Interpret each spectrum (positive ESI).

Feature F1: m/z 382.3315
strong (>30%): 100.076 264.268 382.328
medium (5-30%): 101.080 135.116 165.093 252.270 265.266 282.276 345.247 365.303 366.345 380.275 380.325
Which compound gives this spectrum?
Likely formula C23H43NO3 ([M+H]+, ion C23H44NO3+). It comes off at 423 s.
Peak formulas, by exact mass: m/z 100.076 C5H10NO+ | m/z 135.116 C10H15+ | m/z 264.268 C18H34N+ | m/z 365.303 C23H41O3+ (loss of NH3)

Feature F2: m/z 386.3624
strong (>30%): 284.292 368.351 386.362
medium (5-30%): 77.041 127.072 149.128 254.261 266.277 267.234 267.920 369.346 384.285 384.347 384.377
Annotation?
A weak lead: Cer 23:0;O2, C23H47NO3, [M+H]+. It comes off at 430 s.

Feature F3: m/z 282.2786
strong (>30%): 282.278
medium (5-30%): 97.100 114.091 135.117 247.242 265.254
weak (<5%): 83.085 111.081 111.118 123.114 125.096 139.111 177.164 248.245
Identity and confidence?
Composition C18H36NO+; not identified further. This scan alone may not settle the call. It comes off at 430 s.

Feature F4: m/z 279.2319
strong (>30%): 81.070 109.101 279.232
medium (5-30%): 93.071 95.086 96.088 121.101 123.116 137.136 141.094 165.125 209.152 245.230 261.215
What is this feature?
Composition C18H31O2+; not identified further. It comes off at 417 s.

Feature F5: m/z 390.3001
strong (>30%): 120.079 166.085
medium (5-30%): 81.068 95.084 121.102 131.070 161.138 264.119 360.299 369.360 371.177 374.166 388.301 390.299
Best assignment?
Tentatively Phe-C15:0, CCCCCCCCCCCCCCC(=O)NC(Cc1ccccc1)C(=O)O or a related isomer (C24H39NO3, [M+H]+). It comes off at 428 s.
Peak formulas, by exact mass: m/z 131.070 C6H11O3+ | m/z 166.085 C9H12NO2+ | m/z 390.299 C24H40NO3+ (precursor)
Chance of each structure for C24H39NO3 [M+H]+: Phe-C15:0, CCCCCCCCCCCCCCC(=O)NC(Cc1ccccc1)C(=O)O: 11% | not listed: 89%

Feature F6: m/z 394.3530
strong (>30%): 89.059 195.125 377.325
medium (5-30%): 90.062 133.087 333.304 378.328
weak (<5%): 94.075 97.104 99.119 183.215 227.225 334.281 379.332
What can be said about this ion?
Likely formula C21H44O5 ([M+NH4]+, ion C21H48NO5+). Class: Organooxygen compounds. This scan alone may not settle the call. It comes off at 420 s.
Peak formulas, by exact mass: m/z 377.325 C21H45O5+ (loss of NH3)
Chance of each structure for C21H44O5 [M+NH4]+: 2-[2-[2-(2-tridecoxyethoxy)ethoxy]ethoxy]ethanol, CCCCCCCCCCCCCOCCOCCOCCOCCO: 21% | 2-[2-[2-[2-(11-methyldodecoxy)ethoxy]ethoxy]ethoxy]ethanol, CC(C)CCCCCCCCCCOCCOCCOCCOCCO: 9% | CCCCCCCCCC(C)CCOCCOCCOCCOCCO (in silico): 3% | not listed: 67%

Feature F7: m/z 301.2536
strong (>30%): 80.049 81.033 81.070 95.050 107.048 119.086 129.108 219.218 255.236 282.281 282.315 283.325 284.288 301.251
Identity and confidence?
Composition C21H33O+; not identified further. This scan alone may not settle the call. Much of the strong signal is not assigned to this ion. It comes off at 425 s.

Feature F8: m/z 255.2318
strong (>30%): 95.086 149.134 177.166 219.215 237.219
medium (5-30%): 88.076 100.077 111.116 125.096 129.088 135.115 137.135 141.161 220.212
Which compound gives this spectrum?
Composition C16H31O2+; not identified further. Much of the strong signal is not assigned to this ion. It comes off at 426 s.

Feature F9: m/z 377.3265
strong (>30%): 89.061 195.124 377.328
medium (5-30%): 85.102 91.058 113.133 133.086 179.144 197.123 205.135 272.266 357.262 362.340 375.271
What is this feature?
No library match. No formula scored well. Fragments with one fitting formula: 133.086 C6H13O3+. Often a marker: 133.086 (polyethylene glycol unit); isomers are possible. It comes off at 420 s.

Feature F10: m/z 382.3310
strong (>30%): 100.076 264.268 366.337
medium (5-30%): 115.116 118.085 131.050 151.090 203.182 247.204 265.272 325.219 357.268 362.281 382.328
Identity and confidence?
Likely formula C23H43NO3 ([M+H]+, ion C23H44NO3+). It comes off at 422 s.
Peak formulas, by exact mass: m/z 100.076 C5H10NO+ | m/z 131.050 C9H7O+ | m/z 264.268 C18H34N+ | m/z 382.328 C23H44NO3+ (precursor)

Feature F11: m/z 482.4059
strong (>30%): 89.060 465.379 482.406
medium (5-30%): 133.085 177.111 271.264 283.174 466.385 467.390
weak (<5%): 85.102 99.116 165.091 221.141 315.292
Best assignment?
Likely formula C25H52O7 ([M+NH4]+, ion C25H56NO7+). It comes off at 417 s.
Peak formulas, by exact mass: m/z 283.174 C12H27O7+ | m/z 465.379 C25H53O7+ (loss of NH3) | m/z 482.406 C25H56NO7+ (precursor)
Chance of each structure for C25H52O7 [M+NH4]+: CCCCCCCCCCCCCOCCOCCOCCOCCOCCOCCO: 33% | CC(C)CCCCCCCCCCOCCOCCOCCOCCOCCOCCO: 15% | not listed: 52%

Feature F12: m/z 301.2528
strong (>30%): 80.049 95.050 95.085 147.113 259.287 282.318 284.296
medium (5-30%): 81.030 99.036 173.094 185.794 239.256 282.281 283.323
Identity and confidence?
Tentative composition C21H33O+. This scan alone may not settle the call. Much of the strong signal is not assigned to this ion. It comes off at 427 s.

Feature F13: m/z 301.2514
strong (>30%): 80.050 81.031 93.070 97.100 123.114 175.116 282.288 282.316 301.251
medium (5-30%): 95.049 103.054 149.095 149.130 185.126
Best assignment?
Composition C21H33O+; not identified further. This scan alone may not settle the call. Much of the strong signal is not assigned to this ion. It comes off at 426 s.

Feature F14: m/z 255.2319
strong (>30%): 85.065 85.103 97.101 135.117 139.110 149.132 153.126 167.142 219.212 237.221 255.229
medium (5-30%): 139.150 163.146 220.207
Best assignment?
Composition C16H31O2+; not identified further. Much of the strong signal is not assigned to this ion. It comes off at 427 s.

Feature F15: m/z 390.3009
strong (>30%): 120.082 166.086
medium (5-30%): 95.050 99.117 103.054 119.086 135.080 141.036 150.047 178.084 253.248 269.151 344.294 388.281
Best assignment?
Tentatively Phe-C15:0, CCCCCCCCCCCCCCC(=O)NC(Cc1ccccc1)C(=O)O or a related isomer (C24H39NO3, [M+H]+). It comes off at 430 s.
Peak formulas, by exact mass: m/z 95.050 C6H7O+ | m/z 99.117 C7H15+ | m/z 103.054 C8H7+ | m/z 119.086 C9H11+ | m/z 135.080 C9H11O+ | m/z 166.086 C9H12NO2+ | m/z 344.294 C23H38NO+ (loss of CH2O2)

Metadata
Species: Homo sapiens
Mass spectrometer: maXis impact HD
Study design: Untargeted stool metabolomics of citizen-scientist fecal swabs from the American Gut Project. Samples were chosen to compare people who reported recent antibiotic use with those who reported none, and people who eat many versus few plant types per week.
Extract: 90% ethanol-water
Method: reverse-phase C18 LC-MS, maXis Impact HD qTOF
Material: stool (fecal swab)
Title: American Gut Phase 1 - Metabolomics
MassIVE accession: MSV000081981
